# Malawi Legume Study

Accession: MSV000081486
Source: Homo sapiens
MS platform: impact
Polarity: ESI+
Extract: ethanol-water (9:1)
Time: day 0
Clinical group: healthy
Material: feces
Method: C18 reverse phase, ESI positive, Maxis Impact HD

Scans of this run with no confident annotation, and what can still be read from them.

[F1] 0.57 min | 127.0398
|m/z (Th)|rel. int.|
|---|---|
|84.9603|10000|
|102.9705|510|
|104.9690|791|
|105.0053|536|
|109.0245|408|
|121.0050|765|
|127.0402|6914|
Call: Ion formula probably C6H7O3+. This scan alone may not settle the call. Much of the strong signal is not assigned to this ion.

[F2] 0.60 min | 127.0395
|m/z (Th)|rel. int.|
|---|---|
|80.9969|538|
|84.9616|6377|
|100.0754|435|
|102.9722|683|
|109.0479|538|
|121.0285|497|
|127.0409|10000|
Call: Ion formula probably C6H7O3+. This scan alone may not settle the call.

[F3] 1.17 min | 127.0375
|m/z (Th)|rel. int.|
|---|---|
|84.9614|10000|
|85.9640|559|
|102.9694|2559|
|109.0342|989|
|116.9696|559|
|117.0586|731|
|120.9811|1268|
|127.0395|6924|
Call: Likely inorganic or metal-containing ion. Confidence 0.80.

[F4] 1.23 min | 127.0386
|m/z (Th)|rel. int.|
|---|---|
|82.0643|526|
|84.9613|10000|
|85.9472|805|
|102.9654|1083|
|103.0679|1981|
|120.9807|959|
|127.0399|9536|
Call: Likely inorganic or metal-containing ion. Confidence 0.80.

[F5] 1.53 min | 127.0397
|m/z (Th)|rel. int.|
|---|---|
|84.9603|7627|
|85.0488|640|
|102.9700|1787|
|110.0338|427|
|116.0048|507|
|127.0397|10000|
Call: Ion formula probably C6H7O3+.

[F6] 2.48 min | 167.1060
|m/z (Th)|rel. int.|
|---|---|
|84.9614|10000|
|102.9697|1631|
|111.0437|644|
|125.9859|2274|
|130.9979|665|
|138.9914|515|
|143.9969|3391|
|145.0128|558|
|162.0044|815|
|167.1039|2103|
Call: Ion formula probably C10H15O2+. Much of the strong signal is not assigned to this ion.

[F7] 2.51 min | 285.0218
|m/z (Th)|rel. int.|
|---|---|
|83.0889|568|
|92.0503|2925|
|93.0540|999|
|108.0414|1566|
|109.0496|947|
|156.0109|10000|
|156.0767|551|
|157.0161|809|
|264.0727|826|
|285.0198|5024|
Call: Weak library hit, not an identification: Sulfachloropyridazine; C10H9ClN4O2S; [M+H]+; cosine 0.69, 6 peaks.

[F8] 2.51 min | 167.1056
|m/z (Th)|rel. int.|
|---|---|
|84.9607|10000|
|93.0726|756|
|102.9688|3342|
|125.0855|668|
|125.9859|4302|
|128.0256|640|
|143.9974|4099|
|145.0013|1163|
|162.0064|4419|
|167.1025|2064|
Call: Likely inorganic or metal-containing ion. This scan alone may not settle the call. Confidence 0.69.

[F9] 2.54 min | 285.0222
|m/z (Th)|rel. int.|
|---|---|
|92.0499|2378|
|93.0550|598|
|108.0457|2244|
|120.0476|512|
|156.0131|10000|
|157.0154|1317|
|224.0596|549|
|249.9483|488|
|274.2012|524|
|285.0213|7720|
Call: Tentatively Sulfachloropyridazine, Nc1ccc(S(=O)(=O)Nc2ccc(Cl)nn2)cc1 (C10H9ClN4O2S, [M+H]+). This scan alone may not settle the call. Confidence 0.54.
Chance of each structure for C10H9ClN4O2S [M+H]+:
Sulfachloropyridazine, Nc1ccc(S(=O)(=O)Nc2ccc(Cl)nn2)cc1 (54%)
Sulfaclozine, Nc1ccc(S(=O)(=O)Nc2cncc(Cl)n2)cc1 (33%)
sulfachlorpyrazine, Nc1ccc(S(=O)(=O)Nc2cnc(Cl)cn2)cc1 (3%)
something else (10%)
Peak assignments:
285.0213 = C10H10ClN4O2S+ precursor
156.0131 = C6H6NO2S+
108.0457 = C6H6NO+
92.0499 = C6H6N+

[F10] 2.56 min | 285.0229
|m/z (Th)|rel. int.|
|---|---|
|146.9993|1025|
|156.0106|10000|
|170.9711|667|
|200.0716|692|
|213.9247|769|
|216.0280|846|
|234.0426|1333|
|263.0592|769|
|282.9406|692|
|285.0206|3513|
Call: [M+H]+ of C10H9ClN4O2S; a weak lead is Sulfachloropyridazine, Nc1ccc(S(=O)(=O)Nc2ccc(Cl)nn2)cc1 or something close to it. Confidence 0.58.
Chance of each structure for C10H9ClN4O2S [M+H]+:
Sulfaclozine, Nc1ccc(S(=O)(=O)Nc2cncc(Cl)n2)cc1 (30%)
Sulfachloropyridazine, Nc1ccc(S(=O)(=O)Nc2ccc(Cl)nn2)cc1 (21%)
something else (49%)
Peak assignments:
285.0206 = C10H10ClN4O2S+ precursor
170.9711 = C4ClN4O2+

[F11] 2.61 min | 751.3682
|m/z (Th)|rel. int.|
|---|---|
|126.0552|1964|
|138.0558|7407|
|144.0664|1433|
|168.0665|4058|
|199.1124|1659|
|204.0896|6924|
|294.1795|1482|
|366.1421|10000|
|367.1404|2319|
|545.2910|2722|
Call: Small ions: 144.0664 C6H10NO3+.

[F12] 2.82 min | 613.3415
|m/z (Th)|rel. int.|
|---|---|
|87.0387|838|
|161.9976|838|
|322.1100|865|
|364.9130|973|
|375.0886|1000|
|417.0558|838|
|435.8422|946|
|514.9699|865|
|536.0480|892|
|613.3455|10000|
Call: The ion is C26H54NaO14+. Another ion of the same compound would help confirm this.

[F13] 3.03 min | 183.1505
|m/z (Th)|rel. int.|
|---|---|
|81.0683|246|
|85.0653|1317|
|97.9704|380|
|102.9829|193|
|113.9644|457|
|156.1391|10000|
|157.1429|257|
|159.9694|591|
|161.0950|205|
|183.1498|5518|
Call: C10H19N2O+; most likely C10H18N2O as [M+H]+. No structure assigned. This scan alone may not settle the call. Confidence 0.89.
Peak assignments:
183.1498 = C10H19N2O+ precursor
156.1391 = C9H18NO+ (loss of HCN)
85.0653 = C5H9O+ (loss of C5H10N2)

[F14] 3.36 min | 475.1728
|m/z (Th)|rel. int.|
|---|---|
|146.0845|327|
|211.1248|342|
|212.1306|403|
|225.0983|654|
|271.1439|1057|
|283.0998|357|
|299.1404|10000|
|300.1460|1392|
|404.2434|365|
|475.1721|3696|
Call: Losses from the precursor: C6H8O6 to 299.1404. Candidate ion formulas, none certain: C23H27N2O9+ (score 0.14, explains 82%).

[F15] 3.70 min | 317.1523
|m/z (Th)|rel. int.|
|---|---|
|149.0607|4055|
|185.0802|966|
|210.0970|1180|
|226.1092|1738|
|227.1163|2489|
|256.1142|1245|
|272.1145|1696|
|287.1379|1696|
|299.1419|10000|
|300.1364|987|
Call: C17H21N2O4+; most likely C17H20N2O4 as [M+H]+. No structure assigned. This scan alone may not settle the call. Confidence 0.78.
Peak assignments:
299.1419 = C17H19N2O3+ (loss of H2O)
227.1163 = C11H17NO4+•
226.1092 = C11H16NO4+ (loss of C6H5N)
149.0607 = C9H9O2+

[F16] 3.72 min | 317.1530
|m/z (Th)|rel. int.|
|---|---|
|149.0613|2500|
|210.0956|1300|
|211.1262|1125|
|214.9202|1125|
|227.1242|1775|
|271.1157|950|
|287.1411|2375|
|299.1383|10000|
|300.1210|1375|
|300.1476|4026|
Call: Ion formula probably C17H21N2O4+. This scan alone may not settle the call.

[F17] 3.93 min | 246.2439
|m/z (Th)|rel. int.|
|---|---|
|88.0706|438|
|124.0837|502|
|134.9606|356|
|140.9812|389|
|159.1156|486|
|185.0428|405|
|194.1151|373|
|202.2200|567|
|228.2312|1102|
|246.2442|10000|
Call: C14H32NO2+; most likely C14H31NO2 as [M+H]+. No structure assigned.

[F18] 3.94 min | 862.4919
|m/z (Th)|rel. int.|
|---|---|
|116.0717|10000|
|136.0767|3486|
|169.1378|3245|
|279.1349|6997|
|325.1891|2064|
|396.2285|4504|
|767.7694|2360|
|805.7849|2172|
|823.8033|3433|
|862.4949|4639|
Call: Small ions: 116.0717 C5H10NO2+.

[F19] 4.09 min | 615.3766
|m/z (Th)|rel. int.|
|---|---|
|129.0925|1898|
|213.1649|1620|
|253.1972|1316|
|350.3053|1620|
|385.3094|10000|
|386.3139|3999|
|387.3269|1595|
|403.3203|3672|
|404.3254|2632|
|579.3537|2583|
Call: The ion is C32H55O11+.

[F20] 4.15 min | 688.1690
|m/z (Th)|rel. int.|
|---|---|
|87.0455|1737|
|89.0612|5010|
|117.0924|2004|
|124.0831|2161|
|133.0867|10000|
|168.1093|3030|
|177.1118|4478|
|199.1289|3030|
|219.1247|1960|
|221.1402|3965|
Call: Small ions: 117.0924 C6H13O2+, 89.0612 C4H9O2+, 87.0455 C4H7O2+. Often a marker: 89.0612 (polyethylene glycol unit); isomers are possible.

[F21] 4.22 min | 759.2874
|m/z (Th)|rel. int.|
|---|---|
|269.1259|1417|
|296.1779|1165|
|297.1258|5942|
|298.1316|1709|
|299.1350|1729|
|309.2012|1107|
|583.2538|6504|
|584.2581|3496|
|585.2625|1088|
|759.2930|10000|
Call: C39H43N4O12+; most likely C39H42N4O12 as [M+H]+. No structure assigned. This scan alone may not settle the call. Confidence 0.79.
Peak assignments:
759.2930 = C39H43N4O12+ precursor
584.2581 = C37H34N3O4+
297.1258 = C17H17N2O3+
296.1779 = C18H22N3O+

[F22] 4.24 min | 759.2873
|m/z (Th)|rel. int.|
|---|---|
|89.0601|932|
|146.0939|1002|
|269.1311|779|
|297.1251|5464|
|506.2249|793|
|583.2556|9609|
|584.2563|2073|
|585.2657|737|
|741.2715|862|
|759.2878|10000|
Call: Ion formula probably C36H48NaO16+. Confidence 0.52.
Peak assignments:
759.2878 = C36H48NaO16+ precursor
583.2556 = C30H40NaO10+
297.1251 = C20H18NaO+
89.0601 = C4H9O2+

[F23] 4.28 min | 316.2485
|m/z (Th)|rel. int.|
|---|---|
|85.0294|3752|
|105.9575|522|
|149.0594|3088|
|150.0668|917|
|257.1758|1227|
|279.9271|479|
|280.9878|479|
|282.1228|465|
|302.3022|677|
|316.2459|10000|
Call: Losses from the precursor: C3H9N to 257.1758. Small ions: 85.0294 C4H5O2+.

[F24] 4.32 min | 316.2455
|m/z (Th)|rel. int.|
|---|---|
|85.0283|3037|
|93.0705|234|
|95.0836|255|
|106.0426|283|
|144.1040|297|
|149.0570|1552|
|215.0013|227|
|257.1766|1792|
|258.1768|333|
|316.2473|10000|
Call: Small ions: 93.0705 C7H9+.

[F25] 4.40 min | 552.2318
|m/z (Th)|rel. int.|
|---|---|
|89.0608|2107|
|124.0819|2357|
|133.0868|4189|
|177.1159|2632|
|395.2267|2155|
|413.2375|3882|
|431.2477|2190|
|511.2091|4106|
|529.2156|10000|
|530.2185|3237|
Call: Small ions: 89.0608 C4H9O2+. Often a marker: 89.0608 (polyethylene glycol unit); isomers are possible.

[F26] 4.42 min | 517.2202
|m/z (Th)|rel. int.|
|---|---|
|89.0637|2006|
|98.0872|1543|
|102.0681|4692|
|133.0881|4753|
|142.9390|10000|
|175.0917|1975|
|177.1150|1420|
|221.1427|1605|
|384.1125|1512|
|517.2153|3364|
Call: No annotation.

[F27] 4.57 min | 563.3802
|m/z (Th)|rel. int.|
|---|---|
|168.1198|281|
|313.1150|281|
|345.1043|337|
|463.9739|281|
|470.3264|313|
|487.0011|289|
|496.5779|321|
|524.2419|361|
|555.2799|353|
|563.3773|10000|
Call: Ion formula probably C27H56NaO10+. Another ion of the same compound would help confirm this.

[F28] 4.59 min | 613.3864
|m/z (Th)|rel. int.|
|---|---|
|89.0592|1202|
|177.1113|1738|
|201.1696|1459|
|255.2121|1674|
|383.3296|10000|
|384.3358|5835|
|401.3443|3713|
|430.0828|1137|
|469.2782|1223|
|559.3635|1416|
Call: Small ions: 89.0592 C4H9O2+.

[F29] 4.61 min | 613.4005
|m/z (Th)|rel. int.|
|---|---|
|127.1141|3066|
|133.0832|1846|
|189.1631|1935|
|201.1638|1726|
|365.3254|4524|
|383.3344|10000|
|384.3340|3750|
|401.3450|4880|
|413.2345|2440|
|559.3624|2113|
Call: The ion is C33H57O10+. This scan alone may not settle the call.

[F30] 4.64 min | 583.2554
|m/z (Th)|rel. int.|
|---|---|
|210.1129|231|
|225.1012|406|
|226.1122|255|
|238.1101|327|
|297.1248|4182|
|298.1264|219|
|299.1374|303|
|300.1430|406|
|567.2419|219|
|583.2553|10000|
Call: Ion formula probably C33H35N4O6+. Confidence 0.66.
Peak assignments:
583.2553 = C33H35N4O6+ precursor
299.1374 = C12H19N4O5+
297.1248 = C17H17N2O3+
238.1101 = C12H16NO4+
210.1129 = C11H16NO3+

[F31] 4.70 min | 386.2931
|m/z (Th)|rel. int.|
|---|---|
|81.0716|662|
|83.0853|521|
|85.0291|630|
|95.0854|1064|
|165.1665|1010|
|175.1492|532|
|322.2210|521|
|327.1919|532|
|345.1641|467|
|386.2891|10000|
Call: Small ions: 85.0291 C4H5O2+, 83.0853 C6H11+.

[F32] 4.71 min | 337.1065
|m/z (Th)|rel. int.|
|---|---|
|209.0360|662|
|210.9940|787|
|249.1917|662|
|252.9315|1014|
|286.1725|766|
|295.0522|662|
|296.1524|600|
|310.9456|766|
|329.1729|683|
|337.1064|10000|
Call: Ion formula probably C18H18NaO5+. Another ion of the same compound would help confirm this.

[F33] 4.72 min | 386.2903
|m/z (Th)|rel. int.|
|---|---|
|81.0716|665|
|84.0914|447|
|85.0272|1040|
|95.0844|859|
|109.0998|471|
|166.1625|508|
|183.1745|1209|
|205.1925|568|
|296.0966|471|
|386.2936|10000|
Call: Ion formula probably C21H40NO5+.

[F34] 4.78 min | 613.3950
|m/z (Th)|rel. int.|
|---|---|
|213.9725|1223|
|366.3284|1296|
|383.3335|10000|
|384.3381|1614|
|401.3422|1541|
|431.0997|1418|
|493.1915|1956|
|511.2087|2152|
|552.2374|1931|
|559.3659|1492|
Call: Ion formula probably C33H57O10+.
